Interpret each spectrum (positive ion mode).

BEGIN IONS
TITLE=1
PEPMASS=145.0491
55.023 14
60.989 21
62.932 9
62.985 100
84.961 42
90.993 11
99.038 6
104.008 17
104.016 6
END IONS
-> Composition C6H9O4+; not identified further. Much of the strong signal is not assigned to this ion. Retention 12.5 min.

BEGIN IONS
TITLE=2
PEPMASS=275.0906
97.031 42
97.044 5
122.038 8
125.023 100 C6H5O3+ loss of C9H10O2
135.045 4 C8H7O2+ loss of C7H8O3
137.056 14
137.067 6
150.060 7
151.077 9
201.054 21
202.056 8
275.089 18 C15H15O5+ (precursor)
END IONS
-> Best ion formula, uncertain: C15H15O5+. Retention 12.5 min.

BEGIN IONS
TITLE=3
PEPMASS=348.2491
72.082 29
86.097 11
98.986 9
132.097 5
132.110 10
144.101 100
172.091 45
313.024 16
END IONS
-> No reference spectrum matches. No formula scored well. Small ions: 86.097 C5H12N+, 72.082 C4H10N+. Retention 12.5 min.

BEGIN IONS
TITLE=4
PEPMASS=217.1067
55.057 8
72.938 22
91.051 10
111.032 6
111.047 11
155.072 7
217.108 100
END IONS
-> Best ion formula, uncertain: C10H17O5+. The call may need more than this one scan. Retention 12.5 min.

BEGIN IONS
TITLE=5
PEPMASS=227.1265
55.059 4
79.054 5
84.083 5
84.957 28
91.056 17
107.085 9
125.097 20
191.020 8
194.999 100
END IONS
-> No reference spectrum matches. No formula scored well. Small ions: 125.097 C8H13O+, 79.054 C6H7+. Retention 12.5 min.

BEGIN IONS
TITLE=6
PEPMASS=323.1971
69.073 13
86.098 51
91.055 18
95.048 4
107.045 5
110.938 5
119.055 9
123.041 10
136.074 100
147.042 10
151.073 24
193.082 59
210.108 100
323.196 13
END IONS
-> Best ion formula, uncertain: C17H27N2O4+. A better scan would help confirm this. Much of the strong signal is not assigned to this ion. Retention 12.5 min.

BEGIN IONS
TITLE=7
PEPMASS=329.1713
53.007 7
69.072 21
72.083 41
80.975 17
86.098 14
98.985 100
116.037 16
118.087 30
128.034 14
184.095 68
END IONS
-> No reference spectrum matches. No formula scored well. Small ions: 128.034 C5H6NO3+, 118.087 C5H12NO2+. Retention 12.6 min.

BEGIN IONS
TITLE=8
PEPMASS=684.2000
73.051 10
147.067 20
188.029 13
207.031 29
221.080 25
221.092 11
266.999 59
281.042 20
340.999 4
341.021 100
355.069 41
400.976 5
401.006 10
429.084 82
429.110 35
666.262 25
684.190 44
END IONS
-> Reads as siloxane background ion. Retention 12.6 min.

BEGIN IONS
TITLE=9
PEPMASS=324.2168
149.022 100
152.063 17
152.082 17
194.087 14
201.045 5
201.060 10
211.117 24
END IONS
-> Composition C18H30NO4+; not identified further. Much of the strong signal is not assigned to this ion. Retention 12.6 min.

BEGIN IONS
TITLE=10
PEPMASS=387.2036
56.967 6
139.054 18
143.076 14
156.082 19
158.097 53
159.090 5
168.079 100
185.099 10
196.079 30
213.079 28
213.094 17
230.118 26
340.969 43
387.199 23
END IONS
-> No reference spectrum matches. No formula scored well. Small ions: 158.097 C11H12N+, 156.082 C11H10N+. Retention 12.6 min.

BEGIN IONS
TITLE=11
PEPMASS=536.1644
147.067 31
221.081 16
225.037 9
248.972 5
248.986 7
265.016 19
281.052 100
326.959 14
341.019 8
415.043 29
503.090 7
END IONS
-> Reads as siloxane background ion. Retention 12.6 min.

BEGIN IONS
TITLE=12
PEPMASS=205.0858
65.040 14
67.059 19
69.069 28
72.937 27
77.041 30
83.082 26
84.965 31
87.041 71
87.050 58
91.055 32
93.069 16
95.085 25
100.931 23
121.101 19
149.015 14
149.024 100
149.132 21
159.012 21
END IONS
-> Best ion formula, uncertain: C12H13O3+. Much of the strong signal is not assigned to this ion. Retention 12.6 min.

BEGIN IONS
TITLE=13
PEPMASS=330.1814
86.094 4
113.101 5
127.051 5
128.048 8
141.098 9
143.070 11 C7H11O3+ loss of C11H13N3
144.081 100 C10H10N+ loss of C8H14N2O3
154.066 24 C11H8N+ loss of C7H16N2O3
156.078 12
170.054 7
171.092 10 C11H11N2+ loss of C7H13NO3
182.062 10
199.087 6 C12H11N2O+ loss of C6H13NO2
313.157 7
END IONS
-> Best ion formula, uncertain: C18H24N3O3+. Another ion of the same compound would help confirm this. Retention 12.6 min.

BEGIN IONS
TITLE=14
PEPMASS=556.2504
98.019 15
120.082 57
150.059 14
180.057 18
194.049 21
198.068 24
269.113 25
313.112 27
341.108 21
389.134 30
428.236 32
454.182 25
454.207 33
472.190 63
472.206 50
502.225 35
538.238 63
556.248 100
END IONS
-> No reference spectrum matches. No formula scored well. Retention 12.6 min.

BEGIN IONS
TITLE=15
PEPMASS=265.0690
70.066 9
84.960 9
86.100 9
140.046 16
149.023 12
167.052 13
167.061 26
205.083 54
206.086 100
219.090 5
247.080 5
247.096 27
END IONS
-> Composition C12H10N4NaO2+; not identified further. Another ion of the same compound would help confirm this. Much of the strong signal is not assigned to this ion. Retention 12.7 min.

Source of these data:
Source given for the study: vinegar
MS platform: Agilent 5977B,  TripleTOF5600
Run details: material: commercial vinegar
Study: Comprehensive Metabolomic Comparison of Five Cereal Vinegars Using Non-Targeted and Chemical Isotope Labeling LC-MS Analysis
Tags: GC-MS, LC-MS
Repository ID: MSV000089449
